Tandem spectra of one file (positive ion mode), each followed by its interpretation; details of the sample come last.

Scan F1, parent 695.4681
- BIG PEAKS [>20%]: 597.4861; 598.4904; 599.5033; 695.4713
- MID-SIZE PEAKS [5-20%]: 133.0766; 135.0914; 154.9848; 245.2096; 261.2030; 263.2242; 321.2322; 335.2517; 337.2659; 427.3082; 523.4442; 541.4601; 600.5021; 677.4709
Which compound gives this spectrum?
Likely the lipid PA 36:5 (C39H67O8P, [M+H]+). This scan alone may not settle the call. Confidence 0.70. Retention time: 7.0 min.
Assigned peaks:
m/z 541.4601 C36H61O3+
m/z 597.4861 C39H65O4+
m/z 599.5033 C39H67O4+

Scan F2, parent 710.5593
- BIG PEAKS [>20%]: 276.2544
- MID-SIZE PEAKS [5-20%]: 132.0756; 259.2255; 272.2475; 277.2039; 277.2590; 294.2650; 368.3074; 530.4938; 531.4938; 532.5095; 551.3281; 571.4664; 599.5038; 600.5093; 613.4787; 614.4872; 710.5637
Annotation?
Likely the lipid HexCer 35:3;O2 (C41H75NO8, [M+H]+). This scan alone may not settle the call. Confidence 0.74. Retention time: 7.1 min.
Assigned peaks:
m/z 259.2255 C15H31O3+
m/z 276.2544 C15H34NO3+
m/z 277.2039 C17H27NO2+•
m/z 530.4938 C35H64NO2+
m/z 531.4938 C39H63+
m/z 532.5095 C35H66NO2+
m/z 599.5038 C39H67O4+
m/z 710.5637 C41H76NO8+ precursor

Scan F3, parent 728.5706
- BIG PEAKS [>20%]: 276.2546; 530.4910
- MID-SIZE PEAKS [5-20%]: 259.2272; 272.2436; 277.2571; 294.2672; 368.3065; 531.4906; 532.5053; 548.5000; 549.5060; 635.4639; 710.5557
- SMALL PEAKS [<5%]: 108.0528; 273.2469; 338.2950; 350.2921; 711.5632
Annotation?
A weak lead: HexCer 35:2;O3, C41H77NO9, [M+H]+. This scan alone may not settle the call. Confidence 0.68. Retention time: 7.1 min.
Assigned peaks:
m/z 259.2272 C15H31O3+
m/z 276.2546 C15H34NO3+
m/z 531.4906 C39H63+
m/z 710.5557 C41H76NO8+

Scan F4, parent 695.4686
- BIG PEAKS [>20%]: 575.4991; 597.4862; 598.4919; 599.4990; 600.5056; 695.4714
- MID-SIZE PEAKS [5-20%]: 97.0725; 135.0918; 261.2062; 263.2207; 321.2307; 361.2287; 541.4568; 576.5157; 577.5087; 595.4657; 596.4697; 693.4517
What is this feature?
Best ion formula, uncertain: C39H68O8P+. This scan alone may not settle the call. Retention time: 7.0 min.

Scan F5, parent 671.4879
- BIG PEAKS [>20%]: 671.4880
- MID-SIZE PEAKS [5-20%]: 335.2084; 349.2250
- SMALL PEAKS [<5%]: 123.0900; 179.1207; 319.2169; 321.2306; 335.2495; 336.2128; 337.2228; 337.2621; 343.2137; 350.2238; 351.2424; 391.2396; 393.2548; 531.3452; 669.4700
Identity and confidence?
Not annotated. Retention time: 7.0 min.

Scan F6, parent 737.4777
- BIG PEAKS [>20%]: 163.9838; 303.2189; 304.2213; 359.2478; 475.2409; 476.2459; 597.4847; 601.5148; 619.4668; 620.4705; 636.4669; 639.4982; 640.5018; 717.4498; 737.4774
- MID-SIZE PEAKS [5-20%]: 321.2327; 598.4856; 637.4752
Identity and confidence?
Neutral losses: H3PO4 to 639.4982. Retention time: 7.1 min.

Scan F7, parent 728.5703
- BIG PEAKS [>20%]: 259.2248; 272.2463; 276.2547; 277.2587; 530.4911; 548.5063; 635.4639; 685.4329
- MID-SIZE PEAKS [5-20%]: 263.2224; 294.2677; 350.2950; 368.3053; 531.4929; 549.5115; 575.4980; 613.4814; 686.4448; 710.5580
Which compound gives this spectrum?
A weak lead: HexCer 35:2;O3, C41H77NO9, [M+H]+. Retention time: 7.2 min.

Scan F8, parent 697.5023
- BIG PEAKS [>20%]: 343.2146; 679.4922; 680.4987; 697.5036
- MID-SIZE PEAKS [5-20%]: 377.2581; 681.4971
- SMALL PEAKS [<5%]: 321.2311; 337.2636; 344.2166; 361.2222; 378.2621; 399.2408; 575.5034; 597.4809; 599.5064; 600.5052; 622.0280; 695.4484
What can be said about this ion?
Neutral losses: H2O to 679.4922. Retention time: 7.3 min.

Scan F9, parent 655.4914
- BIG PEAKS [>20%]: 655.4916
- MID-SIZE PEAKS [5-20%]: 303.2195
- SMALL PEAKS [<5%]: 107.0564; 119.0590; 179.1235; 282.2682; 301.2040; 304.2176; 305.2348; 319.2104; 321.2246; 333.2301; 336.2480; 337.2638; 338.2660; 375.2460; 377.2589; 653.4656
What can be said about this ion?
No confident match or formula. Retention time: 7.2 min.

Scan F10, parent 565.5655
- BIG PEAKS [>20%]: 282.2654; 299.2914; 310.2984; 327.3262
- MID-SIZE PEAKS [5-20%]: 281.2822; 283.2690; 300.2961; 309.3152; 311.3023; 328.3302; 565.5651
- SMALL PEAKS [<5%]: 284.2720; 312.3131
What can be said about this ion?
Candidate ion formulas, none certain: C36H73N2O2+ 0.10. Retention time: 7.4 min.

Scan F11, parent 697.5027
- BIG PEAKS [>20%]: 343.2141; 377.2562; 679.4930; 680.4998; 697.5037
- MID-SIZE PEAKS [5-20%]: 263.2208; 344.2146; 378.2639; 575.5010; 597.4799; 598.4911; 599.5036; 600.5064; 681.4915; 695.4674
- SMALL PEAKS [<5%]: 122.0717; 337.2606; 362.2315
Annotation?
Neutral losses: H2O to 679.4930. Retention time: 7.3 min.

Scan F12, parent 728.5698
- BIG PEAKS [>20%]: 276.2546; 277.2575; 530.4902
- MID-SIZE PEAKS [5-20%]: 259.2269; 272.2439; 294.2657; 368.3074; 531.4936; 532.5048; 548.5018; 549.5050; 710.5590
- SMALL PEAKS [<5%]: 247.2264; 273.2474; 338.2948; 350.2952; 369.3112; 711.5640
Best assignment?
Likely the lipid HexCer 35:2;O3 (C41H77NO9, [M+H]+). This scan alone may not settle the call. Confidence 0.71. Retention time: 7.1 min.
Assigned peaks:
m/z 259.2269 C15H31O3+
m/z 276.2546 C15H34NO3+
m/z 368.3074 C26H40O+•
m/z 548.5018 C35H66NO3+
m/z 710.5590 C41H76NO8+

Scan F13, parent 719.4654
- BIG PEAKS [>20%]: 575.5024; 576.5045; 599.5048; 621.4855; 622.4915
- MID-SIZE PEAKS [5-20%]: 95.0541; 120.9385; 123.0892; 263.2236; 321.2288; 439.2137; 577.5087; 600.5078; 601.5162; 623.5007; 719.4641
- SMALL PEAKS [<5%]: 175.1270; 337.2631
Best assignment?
C39H69NaO8P+; most likely C39H69O8P as [M+Na]+. No structure assigned. Class: Glycerophospholipids. This scan alone may not settle the call. Confidence 0.84. Retention time: 6.9 min.
Assigned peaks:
m/z 621.4855 C39H66NaO4+
m/z 622.4915 C39H67NaO4+•
m/z 623.5007 C39H68NaO4+
m/z 719.4641 C39H69NaO8P+ precursor

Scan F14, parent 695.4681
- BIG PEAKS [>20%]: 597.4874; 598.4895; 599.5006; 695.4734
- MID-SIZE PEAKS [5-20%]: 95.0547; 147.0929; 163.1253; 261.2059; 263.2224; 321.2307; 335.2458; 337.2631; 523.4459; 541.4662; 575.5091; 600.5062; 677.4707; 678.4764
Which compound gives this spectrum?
Best ion formula, uncertain: C39H68O8P+. Confidence 0.60. Retention time: 6.9 min.
Assigned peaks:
m/z 261.2059 C14H29O4+
m/z 263.2224 C14H31O4+
m/z 597.4874 C39H65O4+
m/z 599.5006 C39H67O4+

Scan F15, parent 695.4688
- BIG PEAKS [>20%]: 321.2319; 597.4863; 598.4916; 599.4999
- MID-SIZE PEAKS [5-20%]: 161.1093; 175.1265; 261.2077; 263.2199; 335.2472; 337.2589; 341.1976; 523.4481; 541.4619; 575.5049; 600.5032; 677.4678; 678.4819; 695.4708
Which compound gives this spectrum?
Best ion formula, uncertain: C39H68O8P+. This scan alone may not settle the call. Retention time: 7.0 min.

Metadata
Sample origin: Clitocybe Gray Group
Acquired on: impact HD
Study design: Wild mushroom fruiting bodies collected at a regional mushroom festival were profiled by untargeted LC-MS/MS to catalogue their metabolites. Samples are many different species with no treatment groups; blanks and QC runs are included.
Sample: setting: wild collected, mushroom festival, rural; material: mushroom fruiting body tissue; extract: methanol
Dataset: Mount Pisgah Mushrooms 2019 Samples
